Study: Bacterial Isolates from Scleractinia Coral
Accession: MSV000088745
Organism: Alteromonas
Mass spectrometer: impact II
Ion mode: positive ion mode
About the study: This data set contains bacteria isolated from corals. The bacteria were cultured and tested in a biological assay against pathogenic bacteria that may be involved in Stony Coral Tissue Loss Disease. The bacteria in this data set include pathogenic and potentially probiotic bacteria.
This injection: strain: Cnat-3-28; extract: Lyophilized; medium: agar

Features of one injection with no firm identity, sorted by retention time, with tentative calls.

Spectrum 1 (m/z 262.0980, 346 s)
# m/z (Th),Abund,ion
217.0763,350,C15H9N2+ (CH3NO lost)
219.0922,112,C15H11N2+ (HNCO lost)
235.0868,25,C15H11N2O+ (HCN lost)
262.0976,999,C16H12N3O+ precursor
Annotation: [M+H]+ of C16H11N3O; best candidate, uncertain: 10H-indolo[3,2-b]quinoline-11-carboxamide, NC(=O)c1c2ccccc2nc2c1[nH]c1ccccc12.
Ranked candidates for C16H11N3O [M+H]+: 10H-indolo[3,2-b]quinoline-11-carboxamide, NC(=O)c1c2ccccc2nc2c1[nH]c1ccccc12 0.64; other 0.36

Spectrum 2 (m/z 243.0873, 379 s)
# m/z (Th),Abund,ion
84.0810,35,
172.0868,619,C10H10N3+ (C2HNO2 lost)
198.0659,619,C11H8N3O+ (CH3NO lost)
243.0876,999,C12H11N4O2+ precursor
Annotation: [M+H]+ of C12H10N4O2; best candidate, uncertain: lumichrome, Cc1cc2nc3[nH]c(=O)[nH]c(=O)c3nc2cc1C. Class: Pteridines and derivatives.
Ranked candidates for C12H10N4O2 [M+H]+: lumichrome, Cc1cc2nc3[nH]c(=O)[nH]c(=O)c3nc2cc1C 0.52; 9,10-dimethylbenzo[g]pteridine-2,4-dione, Cc1cccc2nc3c(=O)[nH]c(=O)nc-3n(C)c12 0.04; 6,7-dimethyl-1H-benzo[g]pteridine-2,4-dione, Cc1ccc2nc3[nH]c(=O)[nH]c(=O)c3nc2c1C 0.03; other 0.41

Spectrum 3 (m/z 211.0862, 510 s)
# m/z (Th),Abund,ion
115.0533,41,C9H7+ (C4H4N2O lost)
167.0599,152,C11H7N2+ (C2H4O lost)
169.0755,656,C11H9N2+ (C2H2O lost)
193.0754,519,C13H9N2+ (H2O lost)
211.0863,999,C13H11N2O+ precursor
Annotation: [M+H]+ of C13H10N2O, probably 1-acetyl beta carboline, CC(=O)c1nccc2c1[nH]c1ccccc12.
Ranked candidates for C13H10N2O [M+H]+: 1-acetyl beta carboline, CC(=O)c1nccc2c1[nH]c1ccccc12 0.74; 1-(3H-benzo[e]benzimidazol-2-yl)ethanone, CC(=O)c1nc2c(ccc3ccccc32)[nH]1 0.05; other 0.21

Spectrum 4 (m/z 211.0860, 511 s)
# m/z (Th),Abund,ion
115.0539,42,C9H7+ (C4H4N2O lost)
167.0603,123,C11H7N2+ (C2H4O lost)
169.0759,668,C11H9N2+ (C2H2O lost)
193.0758,571,C13H9N2+ (H2O lost)
211.0860,999,C13H11N2O+ precursor
Annotation: [M+H]+ of C13H10N2O, probably 1-acetyl beta carboline, CC(=O)c1nccc2c1[nH]c1ccccc12.
Ranked candidates for C13H10N2O [M+H]+: 1-acetyl beta carboline, CC(=O)c1nccc2c1[nH]c1ccccc12 0.74; 1-(3H-benzo[e]benzimidazol-2-yl)ethanone, CC(=O)c1nc2c(ccc3ccccc32)[nH]1 0.05; other 0.21

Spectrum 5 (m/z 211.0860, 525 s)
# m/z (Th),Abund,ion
115.0541,35,C9H7+ (C4H4N2O lost)
167.0603,110,C11H7N2+ (C2H4O lost)
169.0756,615,C11H9N2+ (C2H2O lost)
193.0757,544,C13H9N2+ (H2O lost)
211.0863,999,C13H11N2O+ precursor
Annotation: [M+H]+ of C13H10N2O, probably 1-acetyl beta carboline, CC(=O)c1nccc2c1[nH]c1ccccc12.
Ranked candidates for C13H10N2O [M+H]+: 1-acetyl beta carboline, CC(=O)c1nccc2c1[nH]c1ccccc12 0.74; 1-(3H-benzo[e]benzimidazol-2-yl)ethanone, CC(=O)c1nc2c(ccc3ccccc32)[nH]1 0.05; other 0.21

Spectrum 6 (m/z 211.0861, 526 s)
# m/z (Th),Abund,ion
115.0538,31,C9H7+ (C4H4N2O lost)
167.0601,104,C11H7N2+ (C2H4O lost)
169.0758,654,C11H9N2+ (C2H2O lost)
193.0757,497,C13H9N2+ (H2O lost)
211.0865,999,C13H11N2O+ precursor
Annotation: [M+H]+ of C13H10N2O, probably 1-acetyl beta carboline, CC(=O)c1nccc2c1[nH]c1ccccc12.
Ranked candidates for C13H10N2O [M+H]+: 1-acetyl beta carboline, CC(=O)c1nccc2c1[nH]c1ccccc12 0.74; 1-(3H-benzo[e]benzimidazol-2-yl)ethanone, CC(=O)c1nc2c(ccc3ccccc32)[nH]1 0.05; other 0.21

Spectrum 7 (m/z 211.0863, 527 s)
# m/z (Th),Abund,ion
115.0542,39,C9H7+ (C4H4N2O lost)
169.0759,629,C11H9N2+ (C2H2O lost)
193.0760,498,C13H9N2+ (H2O lost)
211.0864,999,C13H11N2O+ precursor
Annotation: [M+H]+ of C13H10N2O, probably 1-acetyl beta carboline, CC(=O)c1nccc2c1[nH]c1ccccc12.
Ranked candidates for C13H10N2O [M+H]+: 1-acetyl beta carboline, CC(=O)c1nccc2c1[nH]c1ccccc12 0.74; 1-(3H-benzo[e]benzimidazol-2-yl)ethanone, CC(=O)c1nc2c(ccc3ccccc32)[nH]1 0.05; other 0.21

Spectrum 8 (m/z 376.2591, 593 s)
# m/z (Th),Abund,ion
125.0707,55,C6H9N2O+
209.1285,250,C11H17N2O2+
218.1283,120,C12H16N3O+
275.1755,113,C16H23N2O2+
292.2016,229,C16H26N3O2+ (C5H8O lost)
302.1863,175,C17H24N3O2+ (C4H10O lost)
376.2589,999,C21H34N3O3+ precursor
Annotation: [M+H]+ of C21H33N3O3; best candidate, uncertain: CC(C)(C)C(=O)Nc1cc(NC(=O)C(C)(C)C)cc(NC(=O)C(C)(C)C)c1. Class: Benzene and substituted derivatives.
Ranked candidates for C21H33N3O3 [M+H]+: CC(C)(C)C(=O)Nc1cc(NC(=O)C(C)(C)C)cc(NC(=O)C(C)(C)C)c1 0.68; other 0.32

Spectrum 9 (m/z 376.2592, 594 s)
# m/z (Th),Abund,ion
125.0704,55,C6H9N2O+
209.1281,249,C11H17N2O2+
218.1286,111,C12H16N3O+
292.2021,221,C16H26N3O2+ (C5H8O lost)
302.1865,181,C17H24N3O2+ (C4H10O lost)
376.2590,999,C21H34N3O3+ precursor
Annotation: [M+H]+ of C21H33N3O3, probably CC(C)(C)C(=O)Nc1cc(NC(=O)C(C)(C)C)cc(NC(=O)C(C)(C)C)c1. Class: Benzene and substituted derivatives.
Ranked candidates for C21H33N3O3 [M+H]+: CC(C)(C)C(=O)Nc1cc(NC(=O)C(C)(C)C)cc(NC(=O)C(C)(C)C)c1 0.71; other 0.29

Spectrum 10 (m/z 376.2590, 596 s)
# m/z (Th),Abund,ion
125.0707,61,C6H9N2O+
209.1282,196,C11H17N2O2+
218.1288,84,C12H16N3O+
275.1752,119,C16H23N2O2+
292.2025,196,C16H26N3O2+ (C5H8O lost)
302.1868,155,C17H24N3O2+ (C4H10O lost)
376.2594,999,C21H34N3O3+ precursor
Annotation: [M+H]+ of C21H33N3O3; best candidate, uncertain: CC(C)(C)C(=O)Nc1cc(NC(=O)C(C)(C)C)cc(NC(=O)C(C)(C)C)c1. Class: Benzene and substituted derivatives.
Ranked candidates for C21H33N3O3 [M+H]+: CC(C)(C)C(=O)Nc1cc(NC(=O)C(C)(C)C)cc(NC(=O)C(C)(C)C)c1 0.68; other 0.32

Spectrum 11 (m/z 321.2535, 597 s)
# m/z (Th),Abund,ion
82.0650,200,C5H8N+
94.0649,300,C6H8N+
97.1013,13,C7H13+
178.1463,53,C11H18N2+•
220.1694,251,C14H22NO+
238.1806,240,C14H24NO2+ (C5H9N lost)
321.2536,999,C19H33N2O2+ precursor
Annotation: Best ion formula, uncertain: C19H33N2O2+.

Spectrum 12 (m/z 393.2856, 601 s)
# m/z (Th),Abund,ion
209.1292,129,C11H17N2O2+
292.2017,139,C16H26N3O2+
302.1862,194,C19H26O3+•
376.2592,999,C21H34N3O3+ (NH3 lost)
Annotation: [M+NH4]+ of C21H33N3O3; best candidate, uncertain: CC(C)(C)C(=O)Nc1cc(NC(=O)C(C)(C)C)cc(NC(=O)C(C)(C)C)c1. Class: Benzene and substituted derivatives.
Ranked candidates for C21H33N3O3 [M+NH4]+: CC(C)(C)C(=O)Nc1cc(NC(=O)C(C)(C)C)cc(NC(=O)C(C)(C)C)c1 0.65; N-[3,5-bis(2-methylbutanoylamino)phenyl]-2-methylbutanamide, CCC(C)C(=O)Nc1cc(NC(=O)C(C)CC)cc(NC(=O)C(C)CC)c1 0.05; other 0.30

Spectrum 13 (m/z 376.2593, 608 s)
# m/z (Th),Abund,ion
125.0706,41,C6H9N2O+
191.1182,19,C11H15N2O+
209.1278,202,C11H17N2O2+
218.1281,107,C12H16N3O+
275.1749,116,C16H23N2O2+
292.2015,232,C16H26N3O2+ (C5H8O lost)
302.1858,173,C17H24N3O2+ (C4H10O lost)
376.2590,999,C21H34N3O3+ precursor
Annotation: [M+H]+ of C21H33N3O3; best candidate, uncertain: CC(C)(C)C(=O)Nc1cc(NC(=O)C(C)(C)C)cc(NC(=O)C(C)(C)C)c1. Class: Benzene and substituted derivatives.
Ranked candidates for C21H33N3O3 [M+H]+: CC(C)(C)C(=O)Nc1cc(NC(=O)C(C)(C)C)cc(NC(=O)C(C)(C)C)c1 0.69; other 0.31

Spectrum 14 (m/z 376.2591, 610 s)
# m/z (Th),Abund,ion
126.0547,36,C6H8NO2+
191.1177,18,C11H15N2O+
209.1281,191,C11H17N2O2+
218.1288,87,C12H16N3O+
275.1751,109,C16H23N2O2+
292.2018,216,C16H26N3O2+ (C5H8O lost)
302.1860,173,C17H24N3O2+ (C4H10O lost)
376.2586,999,C21H34N3O3+ precursor
Annotation: [M+H]+ of C21H33N3O3; best candidate, uncertain: CC(C)(C)C(=O)Nc1cc(NC(=O)C(C)(C)C)cc(NC(=O)C(C)(C)C)c1. Class: Benzene and substituted derivatives.
Ranked candidates for C21H33N3O3 [M+H]+: CC(C)(C)C(=O)Nc1cc(NC(=O)C(C)(C)C)cc(NC(=O)C(C)(C)C)c1 0.69; other 0.31

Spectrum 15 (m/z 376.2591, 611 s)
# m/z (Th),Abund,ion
125.0704,39,C6H9N2O+
209.1279,193,C11H17N2O2+
218.1280,92,C12H16N3O+
275.1748,104,C16H23N2O2+
292.2014,205,C16H26N3O2+ (C5H8O lost)
302.1853,169,C17H24N3O2+ (C4H10O lost)
376.2585,999,C21H34N3O3+ precursor
Annotation: [M+H]+ of C21H33N3O3; best candidate, uncertain: CC(C)(C)C(=O)Nc1cc(NC(=O)C(C)(C)C)cc(NC(=O)C(C)(C)C)c1. Class: Benzene and substituted derivatives.
Ranked candidates for C21H33N3O3 [M+H]+: CC(C)(C)C(=O)Nc1cc(NC(=O)C(C)(C)C)cc(NC(=O)C(C)(C)C)c1 0.68; other 0.32

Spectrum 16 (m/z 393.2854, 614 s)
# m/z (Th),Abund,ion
209.1277,92,C11H17N2O2+
292.2020,113,C16H26N3O2+
302.1860,138,C19H26O3+•
376.2589,999,C21H34N3O3+ (NH3 lost)
Annotation: [M+NH4]+ of C21H33N3O3; best candidate, uncertain: CC(C)(C)C(=O)Nc1cc(NC(=O)C(C)(C)C)cc(NC(=O)C(C)(C)C)c1.
Ranked candidates for C21H33N3O3 [M+NH4]+: CC(C)(C)C(=O)Nc1cc(NC(=O)C(C)(C)C)cc(NC(=O)C(C)(C)C)c1 0.65; N-[3,5-bis(2-methylbutanoylamino)phenyl]-2-methylbutanamide, CCC(C)C(=O)Nc1cc(NC(=O)C(C)CC)cc(NC(=O)C(C)CC)c1 0.05; other 0.30

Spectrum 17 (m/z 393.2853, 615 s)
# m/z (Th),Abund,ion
209.1275,87,C11H17N2O2+
292.2021,131,C16H26N3O2+
302.1868,155,C19H26O3+•
376.2590,999,C21H34N3O3+ (NH3 lost)
Annotation: [M+NH4]+ of C21H33N3O3; best candidate, uncertain: CC(C)(C)C(=O)Nc1cc(NC(=O)C(C)(C)C)cc(NC(=O)C(C)(C)C)c1. Class: Benzene and substituted derivatives.
Ranked candidates for C21H33N3O3 [M+NH4]+: CC(C)(C)C(=O)Nc1cc(NC(=O)C(C)(C)C)cc(NC(=O)C(C)(C)C)c1 0.65; N-[3,5-bis(2-methylbutanoylamino)phenyl]-2-methylbutanamide, CCC(C)C(=O)Nc1cc(NC(=O)C(C)CC)cc(NC(=O)C(C)CC)c1 0.05; other 0.30

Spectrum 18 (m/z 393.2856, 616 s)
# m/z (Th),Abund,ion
209.1285,92,C11H17N2O2+
218.1296,36,
292.2026,155,C16H26N3O2+
302.1867,202,C19H26O3+•
376.2595,999,C21H34N3O3+ (NH3 lost)
Annotation: [M+NH4]+ of C21H33N3O3; best candidate, uncertain: CC(C)(C)C(=O)Nc1cc(NC(=O)C(C)(C)C)cc(NC(=O)C(C)(C)C)c1. Class: Benzene and substituted derivatives.
Ranked candidates for C21H33N3O3 [M+NH4]+: CC(C)(C)C(=O)Nc1cc(NC(=O)C(C)(C)C)cc(NC(=O)C(C)(C)C)c1 0.65; N-[3,5-bis(2-methylbutanoylamino)phenyl]-2-methylbutanamide, CCC(C)C(=O)Nc1cc(NC(=O)C(C)CC)cc(NC(=O)C(C)CC)c1 0.05; other 0.30

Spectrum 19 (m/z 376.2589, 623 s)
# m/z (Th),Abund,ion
125.0710,37,C6H9N2O+
209.1283,197,C11H17N2O2+
218.1291,93,C12H16N3O+
275.1756,103,C16H23N2O2+
292.2023,208,C16H26N3O2+ (C5H8O lost)
302.1861,165,C17H24N3O2+ (C4H10O lost)
376.2598,999,C21H34N3O3+ precursor
Annotation: [M+H]+ of C21H33N3O3; best candidate, uncertain: CC(C)(C)C(=O)Nc1cc(NC(=O)C(C)(C)C)cc(NC(=O)C(C)(C)C)c1. Class: Benzene and substituted derivatives.
Ranked candidates for C21H33N3O3 [M+H]+: CC(C)(C)C(=O)Nc1cc(NC(=O)C(C)(C)C)cc(NC(=O)C(C)(C)C)c1 0.68; other 0.32

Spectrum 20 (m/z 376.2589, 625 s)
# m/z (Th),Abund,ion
125.0706,38,C6H9N2O+
191.1176,21,C11H15N2O+
209.1281,187,C11H17N2O2+
218.1287,94,C12H16N3O+
275.1753,108,C16H23N2O2+
292.2021,216,C16H26N3O2+ (C5H8O lost)
302.1862,169,C17H24N3O2+ (C4H10O lost)
376.2591,999,C21H34N3O3+ precursor
Annotation: [M+H]+ of C21H33N3O3; best candidate, uncertain: CC(C)(C)C(=O)Nc1cc(NC(=O)C(C)(C)C)cc(NC(=O)C(C)(C)C)c1. Class: Benzene and substituted derivatives.
Ranked candidates for C21H33N3O3 [M+H]+: CC(C)(C)C(=O)Nc1cc(NC(=O)C(C)(C)C)cc(NC(=O)C(C)(C)C)c1 0.69; other 0.31

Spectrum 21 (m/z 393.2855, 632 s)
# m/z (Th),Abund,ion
209.1283,80,C11H17N2O2+
292.2018,127,C16H26N3O2+
302.1856,156,C19H26O3+•
376.2589,999,C21H34N3O3+ (NH3 lost)
Annotation: [M+NH4]+ of C21H33N3O3; best candidate, uncertain: CC(C)(C)C(=O)Nc1cc(NC(=O)C(C)(C)C)cc(NC(=O)C(C)(C)C)c1. Class: Benzene and substituted derivatives.
Ranked candidates for C21H33N3O3 [M+NH4]+: CC(C)(C)C(=O)Nc1cc(NC(=O)C(C)(C)C)cc(NC(=O)C(C)(C)C)c1 0.65; N-[3,5-bis(2-methylbutanoylamino)phenyl]-2-methylbutanamide, CCC(C)C(=O)Nc1cc(NC(=O)C(C)CC)cc(NC(=O)C(C)CC)c1 0.05; other 0.30

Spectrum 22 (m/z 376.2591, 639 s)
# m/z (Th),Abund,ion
125.0708,45,C6H9N2O+
209.1285,230,C11H17N2O2+
218.1287,104,C12H16N3O+
275.1760,128,C16H23N2O2+
292.2021,239,C16H26N3O2+ (C5H8O lost)
302.1870,174,C17H24N3O2+ (C4H10O lost)
376.2596,999,C21H34N3O3+ precursor
Annotation: [M+H]+ of C21H33N3O3; best candidate, uncertain: CC(C)(C)C(=O)Nc1cc(NC(=O)C(C)(C)C)cc(NC(=O)C(C)(C)C)c1. Class: Benzene and substituted derivatives.
Ranked candidates for C21H33N3O3 [M+H]+: CC(C)(C)C(=O)Nc1cc(NC(=O)C(C)(C)C)cc(NC(=O)C(C)(C)C)c1 0.68; other 0.32

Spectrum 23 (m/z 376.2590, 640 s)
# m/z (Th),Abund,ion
125.0710,31,C6H9N2O+
209.1290,162,C11H17N2O2+
218.1288,85,C12H16N3O+
275.1757,90,C16H23N2O2+
292.2021,176,C16H26N3O2+ (C5H8O lost)
302.1868,135,C17H24N3O2+ (C4H10O lost)
376.2595,999,C21H34N3O3+ precursor
Annotation: [M+H]+ of C21H33N3O3; best candidate, uncertain: CC(C)(C)C(=O)Nc1cc(NC(=O)C(C)(C)C)cc(NC(=O)C(C)(C)C)c1. Class: Benzene and substituted derivatives.
Ranked candidates for C21H33N3O3 [M+H]+: CC(C)(C)C(=O)Nc1cc(NC(=O)C(C)(C)C)cc(NC(=O)C(C)(C)C)c1 0.68; other 0.32

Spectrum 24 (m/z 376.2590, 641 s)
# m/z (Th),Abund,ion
126.0547,46,C6H8NO2+
209.1287,236,C11H17N2O2+
218.1286,116,C12H16N3O+
275.1757,122,C16H23N2O2+
292.2020,228,C16H26N3O2+ (C5H8O lost)
302.1858,190,C17H24N3O2+ (C4H10O lost)
376.2597,999,C21H34N3O3+ precursor
Annotation: [M+H]+ of C21H33N3O3; best candidate, uncertain: CC(C)(C)C(=O)Nc1cc(NC(=O)C(C)(C)C)cc(NC(=O)C(C)(C)C)c1. Class: Benzene and substituted derivatives.
Ranked candidates for C21H33N3O3 [M+H]+: CC(C)(C)C(=O)Nc1cc(NC(=O)C(C)(C)C)cc(NC(=O)C(C)(C)C)c1 0.68; other 0.32

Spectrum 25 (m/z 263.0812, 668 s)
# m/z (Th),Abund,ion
140.0489,80,C10H6N+
144.0444,27,
167.0601,999,C11H7N2+ (C5H4O2 lost)
185.0707,434,
195.0549,66,C12H7N2O+ (C4H4O lost)
213.0657,65,C12H9N2O2+ (C4H2 lost)
263.0812,443,C16H11N2O2+ precursor
Annotation: [M+H]+ of C16H10N2O2; best candidate, uncertain: furan-2-yl(9H-pyrido[3,4-b]indol-1-yl)methanone, O=C(c1ccco1)c1nccc2c1[nH]c1ccccc12.
Ranked candidates for C16H10N2O2 [M+H]+: furan-2-yl(9H-pyrido[3,4-b]indol-1-yl)methanone, O=C(c1ccco1)c1nccc2c1[nH]c1ccccc12 0.66; furan-2-yl(pyrrolo[1,2-a]quinoxalin-4-yl)methanone, O=C(c1ccco1)c1nc2ccccc2n2cccc12 0.03; other 0.31

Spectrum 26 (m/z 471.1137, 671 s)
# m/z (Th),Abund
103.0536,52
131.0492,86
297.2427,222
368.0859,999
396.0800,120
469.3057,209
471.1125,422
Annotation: Losses from the precursor: C2H5NO2 to 396.0800. Fragments with one fitting formula: 103.0536 C8H7+.

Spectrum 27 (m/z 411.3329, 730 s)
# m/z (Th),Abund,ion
70.0647,291,C4H8N+
72.0804,32,C4H10N+
81.0696,43,C6H9+
95.0856,45,C7H11+
109.1013,21,C8H13+
112.0869,155,C5H10N3+
116.0700,309,C5H10NO2+
130.0976,108,C5H12N3O+
158.0919,378,C6H12N3O2+
175.1184,260,C6H15N4O2+
352.2841,51,C21H38NO3+ (CH5N3 lost)
411.3321,999,C22H43N4O3+ precursor
Annotation: A weak lead: FA 16:1 amide of arginine, C22H42N4O3, [M+H]+.

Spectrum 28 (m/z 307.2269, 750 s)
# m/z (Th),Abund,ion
81.0698,49,C6H9+
95.0488,111,C6H7O+
97.0653,19,
109.0646,449,C7H9O+
110.0684,31,
121.0645,29,
123.0801,30,C8H11O+
145.1009,15,
165.1273,734,C11H17O+
251.1642,67,C15H23O3+ (C4H8 lost)
307.2269,999,C19H31O3+ precursor
Annotation: C19H31O3+; most likely C19H30O3 as [M+H]+. No structure assigned.
Ranked candidates for C19H30O3 [M+H]+: 9-(3-methyl-5-pentylfuran-2-yl)non-8-enoic acid, CCCCCc1cc(C)c(C=CCCCCCCC(=O)O)o1 0.20; other 0.80

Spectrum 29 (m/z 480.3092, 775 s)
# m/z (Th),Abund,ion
97.1015,40,C7H13+
155.0111,29,
310.3107,999,C20H40NO+
339.2892,453,C21H39O3+
480.3089,222,C23H47NO7P+ precursor
Annotation: Best ion formula, uncertain: C23H47NO7P+. Class: Glycerophospholipids.
